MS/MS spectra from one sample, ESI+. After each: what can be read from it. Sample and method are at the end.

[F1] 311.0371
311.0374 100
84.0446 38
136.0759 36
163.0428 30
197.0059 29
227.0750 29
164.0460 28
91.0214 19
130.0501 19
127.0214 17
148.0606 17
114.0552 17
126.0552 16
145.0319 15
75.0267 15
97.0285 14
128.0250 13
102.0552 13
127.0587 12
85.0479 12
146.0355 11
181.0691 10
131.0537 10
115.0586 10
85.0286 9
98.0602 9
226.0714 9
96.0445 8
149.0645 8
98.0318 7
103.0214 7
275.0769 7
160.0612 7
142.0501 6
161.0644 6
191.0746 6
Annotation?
Composition C11H12NaO9+; not identified further. Another ion of the same compound would help confirm this. Some main peaks are unassigned, so the spectrum may be mixed. Eluted at 129 s.

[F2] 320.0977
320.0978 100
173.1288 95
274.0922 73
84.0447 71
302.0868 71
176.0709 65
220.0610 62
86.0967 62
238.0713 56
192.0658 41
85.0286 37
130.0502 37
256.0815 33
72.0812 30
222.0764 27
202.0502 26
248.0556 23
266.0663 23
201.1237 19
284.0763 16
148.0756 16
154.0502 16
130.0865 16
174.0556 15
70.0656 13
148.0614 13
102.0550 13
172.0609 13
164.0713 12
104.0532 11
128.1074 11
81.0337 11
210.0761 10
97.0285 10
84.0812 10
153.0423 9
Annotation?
C12H18NO9+; most likely C12H17NO9 as [M+H]+. No structure assigned. Likely class: Carboxylic acids and derivatives. Estimated probability 0.92. Eluted at 183 s.
Fragment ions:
70.0656 C4H8N+
72.0812 C4H10N+
81.0337 C5H5O+
84.0447 C4H6NO+
84.0812 C5H10N+
85.0286 C4H5O2+
86.0967 C5H12N+
97.0285 C5H5O2+
102.0550 C4H8NO2+
128.1074 C7H14NO+
130.0502 C5H8NO3+
130.0865 C6H12NO2+
148.0614 C5H10NO4+
148.0756 C9H10NO+
154.0502 C7H8NO3+
164.0713 C9H10NO2+
172.0609 C7H10NO4+
174.0556 C10H8NO2+
176.0709 C10H10NO2+
192.0658 C10H10NO3+
202.0502 C11H8NO3+
210.0761 C10H12NO4+
220.0610 C11H10NO4+
222.0764 C11H12NO4+ (loss of CH6O5)
238.0713 C11H12NO5+ (loss of CH6O4)
248.0556 C12H10NO5+ (loss of H8O4)
256.0815 C11H14NO6+ (loss of CH2O2 + H2O)
266.0663 C12H12NO6+ (loss of 3 H2O)
274.0922 C11H16NO7+ (loss of CH2O2)
284.0763 C12H14NO7+ (loss of 2 H2O)
302.0868 C12H16NO8+ (loss of H2O)
320.0978 precursor

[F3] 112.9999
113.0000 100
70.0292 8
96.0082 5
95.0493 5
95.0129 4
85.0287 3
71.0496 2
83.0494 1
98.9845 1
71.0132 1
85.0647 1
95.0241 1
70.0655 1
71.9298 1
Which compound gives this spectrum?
Ion formula probably CH6O4P+. Eluted at 220 s.

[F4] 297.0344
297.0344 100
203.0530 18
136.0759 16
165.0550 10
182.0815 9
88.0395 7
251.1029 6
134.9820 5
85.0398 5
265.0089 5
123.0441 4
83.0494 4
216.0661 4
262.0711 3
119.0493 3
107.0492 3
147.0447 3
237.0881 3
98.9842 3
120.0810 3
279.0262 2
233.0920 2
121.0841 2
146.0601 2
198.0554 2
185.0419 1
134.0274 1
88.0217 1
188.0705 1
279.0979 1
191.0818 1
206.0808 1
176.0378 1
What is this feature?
Losses from the precursor: CH4O to 265.0089, C6H10O5 to 134.9820. Small ions: 88.0395 C3H6NO2+, 85.0398 C3H5N2O+, 83.0494 C5H7O+. Eluted at 221 s.

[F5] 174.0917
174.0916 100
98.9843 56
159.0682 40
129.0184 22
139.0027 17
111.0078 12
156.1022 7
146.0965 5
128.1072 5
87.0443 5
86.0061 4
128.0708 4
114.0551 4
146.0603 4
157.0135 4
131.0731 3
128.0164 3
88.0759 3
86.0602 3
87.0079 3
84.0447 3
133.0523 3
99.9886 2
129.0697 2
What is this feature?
C11H12NO+; most likely C11H11NO as [M+H]+. No structure assigned. Eluted at 228 s.

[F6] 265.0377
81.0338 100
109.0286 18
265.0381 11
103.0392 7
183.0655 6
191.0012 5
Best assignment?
Ion formula probably C9H13O7S+. Estimated probability 0.66. Eluted at 233 s.
Fragment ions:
81.0338 C5H5O+
103.0392 C4H7O3+
109.0286 C6H5O2+
183.0655 C9H11O4+ (loss of H2O3S)
191.0012 C6H7O5S+ (loss of C3H6O2)
265.0381 precursor

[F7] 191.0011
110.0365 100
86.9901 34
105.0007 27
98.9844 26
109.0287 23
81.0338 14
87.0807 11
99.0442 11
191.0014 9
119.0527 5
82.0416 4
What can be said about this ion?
[M+H]+ of C6H6O5S; a weak lead is Dobesilic acid, O=S(=O)(O)c1cc(O)ccc1O or something close to it. Estimated probability 0.52. Eluted at 234 s.
Fragment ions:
81.0338 C5H5O+
86.9901 C3H3OS+
99.0442 C5H7O2+ (loss of CO3S)
105.0007 C3H5O2S+ (loss of C3H2O3)
109.0287 C6H5O2+ (loss of H2O3S)
110.0365 C6H6O2+•
191.0014 precursor
Chance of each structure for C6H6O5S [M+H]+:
Dobesilic acid, O=S(=O)(O)c1cc(O)ccc1O 0.50
3,5-dihydroxybenzenesulfonic acid, O=S(=O)(O)c1cc(O)cc(O)c1 0.12
3,4-dihydroxybenzenesulfonic acid, O=S(=O)(O)c1ccc(O)c(O)c1 0.05
other 0.33

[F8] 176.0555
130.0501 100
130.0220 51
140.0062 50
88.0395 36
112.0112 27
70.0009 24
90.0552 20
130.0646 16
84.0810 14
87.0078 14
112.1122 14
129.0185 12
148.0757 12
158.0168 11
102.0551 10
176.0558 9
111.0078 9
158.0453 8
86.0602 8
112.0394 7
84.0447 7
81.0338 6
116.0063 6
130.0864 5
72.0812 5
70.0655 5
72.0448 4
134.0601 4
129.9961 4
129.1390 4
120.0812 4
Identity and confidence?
C6H10NO5+; most likely C6H9NO5 as [M+H]+. No structure assigned. Eluted at 247 s.

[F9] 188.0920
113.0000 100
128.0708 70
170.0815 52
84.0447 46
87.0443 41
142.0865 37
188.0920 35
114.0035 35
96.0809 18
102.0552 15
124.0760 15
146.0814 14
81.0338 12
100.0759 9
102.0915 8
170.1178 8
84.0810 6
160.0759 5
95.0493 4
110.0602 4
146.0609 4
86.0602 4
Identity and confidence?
Composition C8H14NO4+; not identified further. Estimated probability 0.99. Eluted at 305 s.
Fragment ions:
81.0338 C5H5O+
84.0447 C4H6NO+
84.0810 C5H10N+
86.0602 C4H8NO+
87.0443 C4H7O2+
95.0493 C6H7O+ (loss of C2H7NO3)
96.0809 C6H10N+ (loss of C2H4O4)
100.0759 C5H10NO+ (loss of C3H4O3)
102.0552 C4H8NO2+ (loss of C4H6O2)
102.0915 C5H12NO+ (loss of C3H2O3)
110.0602 C6H8NO+ (loss of C2H6O3)
124.0760 C7H10NO+ (loss of CH2O2 + H2O)
128.0708 C6H10NO2+ (loss of C2H4O2)
142.0865 C7H12NO2+ (loss of CH2O2)
146.0814 C6H12NO3+ (loss of C2H2O)
170.0815 C8H12NO3+ (loss of H2O)
188.0920 precursor

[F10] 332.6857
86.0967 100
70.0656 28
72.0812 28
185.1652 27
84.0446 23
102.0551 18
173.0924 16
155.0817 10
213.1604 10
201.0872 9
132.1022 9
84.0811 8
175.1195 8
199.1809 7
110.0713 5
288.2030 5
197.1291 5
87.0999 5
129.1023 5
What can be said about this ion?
Small ions: 132.1022 C6H14NO2+, 129.1023 C6H13N2O+, 110.0713 C5H8N3+, 102.0551 C4H8NO2+, 86.0967 C5H12N+, 84.0811 C5H10N+, 84.0446 C4H6NO+, 72.0812 C4H10N+, 70.0656 C4H8N+. Eluted at 439 s.

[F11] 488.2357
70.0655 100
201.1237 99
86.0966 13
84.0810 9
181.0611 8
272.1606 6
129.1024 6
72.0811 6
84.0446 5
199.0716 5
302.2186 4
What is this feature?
Ion formula probably C20H34N5O9+. The call may need more than this one scan. Estimated probability 0.70. Eluted at 440 s.
Fragment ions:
70.0655 C4H8N+
72.0811 C4H10N+
84.0446 C4H6NO+
84.0810 C5H10N+
86.0966 C5H12N+
129.1024 C6H13N2O+
181.0611 C8H9N2O3+
199.0716 C8H11N2O4+
201.1237 C9H17N2O3+
272.1606 C12H22N3O4+
302.2186 C13H28N5O3+
Chance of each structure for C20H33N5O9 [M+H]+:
CC(C)CC(NC(=O)CN)C(=O)N1CC(O)CC1C(=O)NCC(=O)NC(CCC(=O)O)C(=O)O 0.15
other 0.85

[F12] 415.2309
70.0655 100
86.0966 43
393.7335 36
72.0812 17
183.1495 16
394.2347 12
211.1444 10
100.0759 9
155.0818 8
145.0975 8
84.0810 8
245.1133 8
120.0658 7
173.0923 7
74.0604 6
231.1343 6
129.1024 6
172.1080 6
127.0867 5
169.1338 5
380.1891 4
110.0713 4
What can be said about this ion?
Small ions: 173.0923 C7H13N2O3+, 172.1080 C7H14N3O2+, 169.1338 C9H17N2O+, 155.0818 C7H11N2O2+, 145.0975 C6H13N2O2+, 129.1024 C6H13N2O+, 127.0867 C6H11N2O+, 120.0658 C4H10NO3+, 100.0759 C5H10NO+, 86.0966 C5H12N+, 84.0810 C5H10N+, 74.0604 C3H8NO+, 72.0812 C4H10N+, 70.0655 C4H8N+. Eluted at 453 s.

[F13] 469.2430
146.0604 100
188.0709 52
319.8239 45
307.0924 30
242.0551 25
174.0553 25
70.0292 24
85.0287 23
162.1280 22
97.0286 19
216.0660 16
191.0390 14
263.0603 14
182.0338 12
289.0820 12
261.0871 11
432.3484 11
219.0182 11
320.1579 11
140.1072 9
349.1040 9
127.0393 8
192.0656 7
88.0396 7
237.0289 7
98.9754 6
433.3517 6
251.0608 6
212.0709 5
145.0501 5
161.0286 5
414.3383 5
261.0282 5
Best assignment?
Small ions: 162.1280 C11H16N+, 145.0501 C6H9O4+, 140.1072 C8H14NO+, 127.0393 C6H7O3+, 97.0286 C5H5O2+, 88.0396 C3H6NO2+, 85.0287 C4H5O2+, 70.0292 C3H4NO+. Eluted at 500 s.

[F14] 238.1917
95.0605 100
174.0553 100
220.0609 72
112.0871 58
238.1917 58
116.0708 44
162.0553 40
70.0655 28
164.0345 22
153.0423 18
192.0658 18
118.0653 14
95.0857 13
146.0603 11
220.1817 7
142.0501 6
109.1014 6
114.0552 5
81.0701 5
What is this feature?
C13H24N3O+; most likely C13H23N3O as [M+H]+. No structure assigned. Some main peaks are unassigned, so the spectrum may be mixed. Eluted at 505 s.

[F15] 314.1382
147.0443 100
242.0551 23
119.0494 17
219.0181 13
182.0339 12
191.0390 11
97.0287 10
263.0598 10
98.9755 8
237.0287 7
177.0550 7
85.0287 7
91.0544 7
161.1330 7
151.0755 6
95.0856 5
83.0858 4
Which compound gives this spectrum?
Composition C18H20NO4+; not identified further. A better scan would help confirm this. Estimated probability 0.92. Eluted at 516 s.
Fragment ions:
83.0858 C6H11+
85.0287 C4H5O2+
91.0544 C7H7+
95.0856 C7H11+
97.0287 C5H5O2+
119.0494 C8H7O+
147.0443 C9H7O2+
151.0755 C9H11O2+
161.1330 C12H17+
177.0550 C10H9O3+

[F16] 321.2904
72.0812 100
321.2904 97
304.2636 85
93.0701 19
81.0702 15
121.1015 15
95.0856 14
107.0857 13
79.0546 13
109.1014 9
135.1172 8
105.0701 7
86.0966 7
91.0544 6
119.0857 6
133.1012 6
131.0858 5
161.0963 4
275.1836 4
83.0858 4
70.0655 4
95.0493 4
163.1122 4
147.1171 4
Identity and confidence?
A weak lead: FA 16:3 amide of putrescine, C20H36N2O, [M+H]+. Estimated probability 0.62. Eluted at 569 s.
Fragment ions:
70.0655 C4H8N+
72.0812 C4H10N+
79.0546 C6H7+
81.0702 C6H9+
83.0858 C6H11+
86.0966 C5H12N+
91.0544 C7H7+
93.0701 C7H9+
95.0493 C6H7O+
95.0856 C7H11+
105.0701 C8H9+
107.0857 C8H11+
109.1014 C8H13+
119.0857 C9H11+
121.1015 C9H13+
131.0858 C10H11+
133.1012 C10H13+
135.1172 C10H15+
147.1171 C11H15+
161.0963 C11H13O+
163.1122 C11H15O+
304.2636 C20H34NO+ (loss of NH3)
321.2904 precursor

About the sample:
Source: Solanum lycopersicum
Mass spectrometer: Q Exactive
Method: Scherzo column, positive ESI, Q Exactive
Material: Locular Tissue
Extract: methanol-water (1:1)
Data set: Tomato Endophyte Positive Mode
